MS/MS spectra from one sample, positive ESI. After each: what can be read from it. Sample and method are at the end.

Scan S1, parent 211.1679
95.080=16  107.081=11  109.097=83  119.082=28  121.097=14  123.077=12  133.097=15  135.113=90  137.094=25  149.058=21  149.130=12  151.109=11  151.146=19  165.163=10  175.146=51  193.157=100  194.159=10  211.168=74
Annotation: Ion formula C13H23O2+; adduct and structure open. A better scan would help confirm this. Much of the strong signal is not assigned to this ion. Elutes at 3.1 min.

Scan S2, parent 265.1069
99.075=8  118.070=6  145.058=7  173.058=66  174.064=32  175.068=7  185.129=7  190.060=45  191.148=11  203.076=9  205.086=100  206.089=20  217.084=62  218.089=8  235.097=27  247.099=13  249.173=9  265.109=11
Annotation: Ion formula C14H17O5+; adduct and structure open. A better scan would help confirm this. Elutes at 3.1 min.
Peak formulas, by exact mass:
  265.109: C14H17O5+ (precursor)
  235.097: C13H15O4+ (loss of CH2O)
  217.084: C13H13O3+ (loss of CH4O2)
  205.086: C12H13O3+ (loss of C2H4O2)
  173.058: C11H9O2+ (loss of C3H8O3)

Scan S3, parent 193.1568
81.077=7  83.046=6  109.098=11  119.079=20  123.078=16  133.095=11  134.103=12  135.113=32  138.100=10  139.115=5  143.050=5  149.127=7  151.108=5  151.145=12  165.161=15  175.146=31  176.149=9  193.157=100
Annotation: Ion formula probably C13H21O+. A better scan would help confirm this. Elutes at 3.1 min.

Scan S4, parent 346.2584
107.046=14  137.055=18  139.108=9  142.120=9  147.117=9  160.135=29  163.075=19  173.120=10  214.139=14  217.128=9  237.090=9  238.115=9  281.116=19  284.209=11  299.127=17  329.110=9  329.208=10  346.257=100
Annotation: Ion formula C18H36NO5+; adduct and structure open. A better scan would help confirm this. Much of the strong signal is not assigned to this ion. Elutes at 3.1 min.

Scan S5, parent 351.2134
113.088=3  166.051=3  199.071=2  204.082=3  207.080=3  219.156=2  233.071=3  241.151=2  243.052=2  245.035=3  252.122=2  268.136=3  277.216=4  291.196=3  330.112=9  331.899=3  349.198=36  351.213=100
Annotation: Ion formula probably C18H32NaO5+. A better scan would help confirm this. Elutes at 3.3 min.

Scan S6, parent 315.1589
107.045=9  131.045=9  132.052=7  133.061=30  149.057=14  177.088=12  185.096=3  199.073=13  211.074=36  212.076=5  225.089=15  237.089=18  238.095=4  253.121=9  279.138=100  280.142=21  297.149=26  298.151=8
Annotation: Tentatively Oc1ccc2cc1Oc1ccc(cc1)CCC(O)CC(O)CC2 or a related isomer (C19H22O4, [M+H]+). Elutes at 2.9 min.
Candidates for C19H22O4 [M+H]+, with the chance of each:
  Oc1ccc2cc1Oc1ccc(cc1)CCC(O)CC(O)CC2 (32%)
  Oc1ccc2cc1Oc1ccc(cc1)CCCCC(O)C(O)C2 (in silico) (4%)
  Oc1ccc2cc1Oc1ccc(cc1)C(O)CCCC(O)CC2 (4%)
  Oc1ccc2cc1Oc1ccc(cc1)C(O)CC(O)CCCC2 (3%)
  something else (57%)
Peak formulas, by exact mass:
  297.149: C19H21O3+ (loss of H2O)
  279.138: C19H19O2+ (loss of 2 H2O)
  253.121: C17H17O2+ (loss of C2H6O2)
  237.089: C16H13O2+ (loss of C3H10O2)
  225.089: C15H13O2+ (loss of C4H10O2)
  211.074: C14H11O2+
  199.073: C13H11O2+
  177.088: C11H13O2+

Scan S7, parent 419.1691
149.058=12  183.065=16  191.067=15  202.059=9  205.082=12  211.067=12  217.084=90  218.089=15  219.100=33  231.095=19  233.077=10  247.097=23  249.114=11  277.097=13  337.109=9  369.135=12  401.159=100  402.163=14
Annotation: Ion formula probably C22H27O8+. Elutes at 3.0 min.
Peak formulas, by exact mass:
  401.159: C22H25O7+ (loss of H2O)
  369.135: C21H21O6+ (loss of CH6O2)
  337.109: C20H17O5+ (loss of C2H10O3)
  247.097: C14H15O4+
  219.100: C13H15O3+
  217.084: C13H13O3+
  183.065: C9H11O4+
  149.058: C9H9O2+

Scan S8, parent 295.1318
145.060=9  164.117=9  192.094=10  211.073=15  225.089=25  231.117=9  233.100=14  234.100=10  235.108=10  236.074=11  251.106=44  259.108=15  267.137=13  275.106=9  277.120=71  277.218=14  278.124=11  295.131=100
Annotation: Ion formula probably C19H19O3+. Elutes at 3.4 min.
Peak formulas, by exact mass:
  295.131: C19H19O3+ (precursor)
  277.120: C19H17O2+ (loss of H2O)
  267.137: C18H19O2+ (loss of CO)
  259.108: C19H15O+ (loss of 2 H2O)
  251.106: C17H15O2+ (loss of C2H4O)
  231.117: C18H15+ (loss of CH2O2 + H2O)
  225.089: C15H13O2+ (loss of C4H6O)
  211.073: C14H11O2+ (loss of C5H8O)

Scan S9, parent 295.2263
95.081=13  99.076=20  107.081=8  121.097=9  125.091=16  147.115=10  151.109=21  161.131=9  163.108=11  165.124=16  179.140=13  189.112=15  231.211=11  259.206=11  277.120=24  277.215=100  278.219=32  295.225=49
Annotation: Ion formula C18H31O3+; adduct and structure open. Elutes at 3.4 min.

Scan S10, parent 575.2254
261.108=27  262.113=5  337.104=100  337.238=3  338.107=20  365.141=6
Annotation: Ion formula probably C31H36NaO9+. Elutes at 3.3 min.
Peak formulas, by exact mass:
  261.108: C13H18NaO4+

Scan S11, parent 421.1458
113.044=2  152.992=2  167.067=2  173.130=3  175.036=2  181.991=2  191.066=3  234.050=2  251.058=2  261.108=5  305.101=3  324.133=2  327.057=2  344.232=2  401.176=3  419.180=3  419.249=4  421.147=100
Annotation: Ion formula C19H26NaO9+; adduct and structure open. This ion alone may not settle the call. Elutes at 3.3 min.

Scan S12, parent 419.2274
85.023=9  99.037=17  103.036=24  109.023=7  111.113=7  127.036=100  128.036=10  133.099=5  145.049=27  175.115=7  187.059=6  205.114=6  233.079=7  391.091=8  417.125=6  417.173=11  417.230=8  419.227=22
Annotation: Ion formula probably C20H35O9+. A better scan would help confirm this. Much of the strong signal is not assigned to this ion. Elutes at 3.2 min.

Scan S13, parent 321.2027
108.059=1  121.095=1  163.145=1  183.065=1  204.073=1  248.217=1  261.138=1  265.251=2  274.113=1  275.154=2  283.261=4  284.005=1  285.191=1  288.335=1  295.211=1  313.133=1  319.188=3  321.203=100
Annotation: No confident match or formula. Elutes at 3.3 min.

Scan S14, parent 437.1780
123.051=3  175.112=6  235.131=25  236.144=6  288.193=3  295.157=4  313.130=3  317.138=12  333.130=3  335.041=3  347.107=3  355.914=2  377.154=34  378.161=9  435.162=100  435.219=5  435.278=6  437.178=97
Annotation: Likely formula C20H30O9 ([M+Na]+, ion C20H30NaO9+). Elutes at 3.5 min.

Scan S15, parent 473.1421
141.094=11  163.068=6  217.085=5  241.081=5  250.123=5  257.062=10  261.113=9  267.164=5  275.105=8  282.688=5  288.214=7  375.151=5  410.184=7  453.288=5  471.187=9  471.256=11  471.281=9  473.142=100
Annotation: Ion formula probably C22H26NaO10+. This ion alone may not settle the call. Elutes at 3.2 min.

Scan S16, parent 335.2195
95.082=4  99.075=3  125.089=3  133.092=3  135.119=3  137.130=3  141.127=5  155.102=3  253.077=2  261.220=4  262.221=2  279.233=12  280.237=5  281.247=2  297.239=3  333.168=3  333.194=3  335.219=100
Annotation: Ion formula probably C20H31O4+. A better scan would help confirm this. Elutes at 3.5 min.

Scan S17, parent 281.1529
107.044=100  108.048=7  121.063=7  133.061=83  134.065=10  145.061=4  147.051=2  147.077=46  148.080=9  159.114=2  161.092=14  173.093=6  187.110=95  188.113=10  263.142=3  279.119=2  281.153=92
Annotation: Ion formula probably C19H21O2+. A better scan would help confirm this. Much of the strong signal is not assigned to this ion. Elutes at 3.0 min.

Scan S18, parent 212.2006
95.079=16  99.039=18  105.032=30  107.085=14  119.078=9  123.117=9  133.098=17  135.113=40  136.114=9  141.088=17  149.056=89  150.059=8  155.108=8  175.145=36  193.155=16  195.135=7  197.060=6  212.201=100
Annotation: Small ions: 123.117 C9H15+. Elutes at 3.3 min.

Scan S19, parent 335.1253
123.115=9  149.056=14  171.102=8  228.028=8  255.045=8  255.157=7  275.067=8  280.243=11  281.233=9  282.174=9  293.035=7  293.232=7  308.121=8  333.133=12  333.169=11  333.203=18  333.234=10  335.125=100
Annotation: Ion formula C19H20NaO4+; adduct and structure open. This ion alone may not settle the call. Elutes at 3.2 min.

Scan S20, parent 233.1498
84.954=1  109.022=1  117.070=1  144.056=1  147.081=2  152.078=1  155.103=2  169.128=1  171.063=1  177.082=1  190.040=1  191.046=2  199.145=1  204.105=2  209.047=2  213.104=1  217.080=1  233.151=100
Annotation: Ion formula C13H22NaO2+; adduct and structure open. This ion alone may not settle the call. Elutes at 3.1 min.

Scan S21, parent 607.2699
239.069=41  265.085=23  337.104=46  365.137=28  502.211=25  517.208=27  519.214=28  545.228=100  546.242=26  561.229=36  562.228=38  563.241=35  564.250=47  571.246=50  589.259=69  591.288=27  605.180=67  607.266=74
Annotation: Ion formula probably C31H43O12+. A better scan would help confirm this. Elutes at 3.2 min.
Peak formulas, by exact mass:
  607.266: C31H43O12+ (precursor)
  589.259: C31H41O11+ (loss of H2O)
  571.246: C31H39O10+ (loss of 2 H2O)
  563.241: C29H39O11+ (loss of C2H4O)
  561.229: C29H37O11+ (loss of C2H6O)
  517.208: C27H33O10+ (loss of C4H10O2)
  265.085: C17H13O3+
  239.069: C15H11O3+

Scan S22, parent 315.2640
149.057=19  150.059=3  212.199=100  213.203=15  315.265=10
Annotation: [M+H]+ of C17H34N2O3; best candidate, uncertain: 2-[3-(decanoylamino)propyl-dimethylazaniumyl]acetate, CCCCCCCCCC(=O)NCCC[N+](C)(C)CC(=O)[O-]. Elutes at 3.3 min.
Candidates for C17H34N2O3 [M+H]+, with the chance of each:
  2-[3-(decanoylamino)propyl-dimethylazaniumyl]acetate, CCCCCCCCCC(=O)NCCC[N+](C)(C)CC(=O)[O-] (53%)
  something else (47%)
Peak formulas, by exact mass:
  315.265: C17H35N2O3+ (precursor)
  212.199: C13H26NO+

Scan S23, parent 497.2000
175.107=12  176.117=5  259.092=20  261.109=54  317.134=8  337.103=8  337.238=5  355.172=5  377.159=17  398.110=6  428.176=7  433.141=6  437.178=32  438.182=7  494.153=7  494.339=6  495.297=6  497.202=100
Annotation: Ion formula probably C22H34NaO11+. A better scan would help confirm this. Elutes at 3.5 min.
Peak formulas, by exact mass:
  497.202: C22H34NaO11+ (precursor)
  317.134: C16H22NaO5+
  259.092: C13H16NaO4+
  175.107: C10H16NaO+

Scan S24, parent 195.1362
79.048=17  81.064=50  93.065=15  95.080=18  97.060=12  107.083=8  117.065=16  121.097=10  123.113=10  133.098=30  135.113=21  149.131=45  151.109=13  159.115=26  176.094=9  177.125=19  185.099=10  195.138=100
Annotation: Ion formula C12H19O2+; adduct and structure open. Elutes at 3.4 min.

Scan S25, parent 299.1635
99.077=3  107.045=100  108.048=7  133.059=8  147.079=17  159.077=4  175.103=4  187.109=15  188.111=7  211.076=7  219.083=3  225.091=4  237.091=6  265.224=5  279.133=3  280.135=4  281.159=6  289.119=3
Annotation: Likely formula C19H22O3 ([M+H]+, ion C19H23O3+). Much of the strong signal is not assigned to this ion. Elutes at 3.0 min.

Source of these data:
Organism: Homo sapiens
MS platform: maXis
Clinical group: healthy
Material: skin
Data set: DrugMetabolism
